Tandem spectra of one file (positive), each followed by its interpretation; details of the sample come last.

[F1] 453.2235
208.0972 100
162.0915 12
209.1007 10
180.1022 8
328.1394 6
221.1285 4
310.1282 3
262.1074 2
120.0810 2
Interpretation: Candidate ion formulas, none certain: C22H33N2O8+ (score 0.53, explains 90%). If C22H33N2O8+: fragment formulas: 328.1394 C15H22NO7+, 208.0972 C11H14NO3+, 180.1022 C10H14NO2+, 162.0915 C10H12NO+. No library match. Eluted at 3.0 min.

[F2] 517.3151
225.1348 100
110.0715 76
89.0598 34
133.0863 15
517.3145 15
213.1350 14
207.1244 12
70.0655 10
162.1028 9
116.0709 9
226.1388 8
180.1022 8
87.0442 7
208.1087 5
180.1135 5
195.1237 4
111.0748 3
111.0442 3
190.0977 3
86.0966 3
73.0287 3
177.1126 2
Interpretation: Low-mass fragments fit 162.1028 C9H12N3+, 133.0863 C6H13O3+, 116.0709 C5H10NO2+, 110.0715 C5H8N3+, 89.0598 C4H9O2+, 87.0442 C4H7O2+, 70.0655 C4H8N+. Formula: undetermined. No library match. Eluted at 3.0 min.

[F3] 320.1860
133.0652 100 "C9H9O+ (C9H17NO3 lost)"
173.0965 24 "C12H13O+ (C6H13NO3 lost)"
147.0807 18 "C10H11O+ (C8H15NO3 lost)"
168.1023 15 "C9H14NO2+ (C9H12O2 lost)"
285.1236 14
108.0810 14
239.1065 13 "C16H15O2+ (C2H11NO2 lost)"
196.0974 13 "C10H14NO3+ (C8H12O lost)"
180.1022 12 "C10H14NO2+ (C8H12O2 lost)"
267.1380 11 "C18H19O2+ (2 H2O + NH3 lost)"
191.1073 10 "C12H15O2+ (C6H11NO2 lost)"
134.0685 9
261.1597 6
194.1180 6 "C11H16NO2+ (C7H10O2 lost)"
182.1181 5 "C10H16NO2+ (C8H10O2 lost)"
303.1711 5
243.1495 5
166.0865 5 "C9H12NO2+ (C9H14O2 lost)"
121.0652 5 "C8H9O+ (C10H17NO3 lost)"
137.0603 5 "C8H9O2+ (C10H17NO2 lost)"
107.0493 4 "C7H7O+"
216.1021 4 "C13H14NO2+ (C5H12O2 lost)"
Interpretation: [M+NH4]+ of C18H22O4; probably Enterodiol, OCC(Cc1cccc(O)c1)C(CO)Cc1cccc(O)c1 or a near isomer. Eluted at 3.0 min.
Candidates for C18H22O4 [M+NH4]+, with the chance of each: 44% Enterodiol, OCC(Cc1cccc(O)c1)C(CO)Cc1cccc(O)c1; 4% 1,6-bis(4-hydroxyphenyl)hexane-1,6-diol, Oc1ccc(C(O)CCCCC(O)c2ccc(O)cc2)cc1; 52% something else

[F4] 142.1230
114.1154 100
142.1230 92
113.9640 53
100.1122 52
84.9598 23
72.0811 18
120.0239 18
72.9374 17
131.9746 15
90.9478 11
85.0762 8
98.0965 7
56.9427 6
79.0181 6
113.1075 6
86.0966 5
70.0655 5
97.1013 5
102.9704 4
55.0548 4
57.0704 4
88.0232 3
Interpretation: Ion formula C8H16NO+; adduct and structure open. Possibly formed in the source. Much of the strong signal is not assigned to this ion. Eluted at 3.1 min.

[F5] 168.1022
108.0810 100 "C7H10N+ (C2H4O2 lost)"
125.1077 25
168.1022 23 "C9H14NO2+ (precursor)"
84.9599 19
124.1124 13 "C8H14N+ (CO2 lost)"
146.0301 9
140.1312 8
109.0844 8
100.1123 7
109.0651 7 "C7H9O+ (C2H5NO lost)"
150.0916 7 "C9H12NO+ (H2O lost)"
126.0553 6 "C6H8NO2+ (C3H6 lost)"
128.0196 5
126.1281 4
107.0857 4 "C8H11+ (CH3NO2 lost)"
102.9705 4
89.0598 4
81.0702 3
111.0443 3
151.1121 3
123.0807 3
70.0656 3
Interpretation: Ion C9H14NO2+, likely [M+H]+ of C9H13NO2; structure open. A better scan would help confirm this. Eluted at 3.1 min.

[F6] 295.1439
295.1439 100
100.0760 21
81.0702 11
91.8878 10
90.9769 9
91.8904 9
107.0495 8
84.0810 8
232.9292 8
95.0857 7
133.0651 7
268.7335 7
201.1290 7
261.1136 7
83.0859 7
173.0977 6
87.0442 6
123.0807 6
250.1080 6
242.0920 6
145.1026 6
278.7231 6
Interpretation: Tentative composition C18H19N2O2+. A better scan would help confirm this. Eluted at 3.2 min.

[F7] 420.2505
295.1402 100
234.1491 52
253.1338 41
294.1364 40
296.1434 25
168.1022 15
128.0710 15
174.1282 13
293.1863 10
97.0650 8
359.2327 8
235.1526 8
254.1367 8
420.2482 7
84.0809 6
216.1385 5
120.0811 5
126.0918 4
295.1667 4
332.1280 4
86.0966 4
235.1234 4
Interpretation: Tentative composition C22H34N3O5+. A better scan would help confirm this. Eluted at 3.2 min.

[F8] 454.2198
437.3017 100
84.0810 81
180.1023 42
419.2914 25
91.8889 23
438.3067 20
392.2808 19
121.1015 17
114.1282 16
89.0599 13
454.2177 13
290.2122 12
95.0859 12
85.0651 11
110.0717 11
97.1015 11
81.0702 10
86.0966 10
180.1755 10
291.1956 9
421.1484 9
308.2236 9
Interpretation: Low-mass fragments fit 121.1015 C9H13+, 114.1282 C7H16N+, 110.0717 C5H8N3+, 97.1015 C7H13+, 95.0859 C7H11+, 89.0599 C4H9O2+, 86.0966 C5H12N+, 85.0651 C5H9O+, 84.0810 C5H10N+, 81.0702 C6H9+. Formula: undetermined. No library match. Eluted at 3.3 min.

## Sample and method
Organism or sample type: Homo sapiens
Instrument: Q Exactive
Preparation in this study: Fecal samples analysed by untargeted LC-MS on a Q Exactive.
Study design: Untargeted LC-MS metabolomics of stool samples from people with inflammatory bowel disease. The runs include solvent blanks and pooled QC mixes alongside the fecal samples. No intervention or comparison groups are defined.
Clinical group: inflammatory bowel disease
Material: feces
Title: IBD Stool Samples Metabolomics
Repository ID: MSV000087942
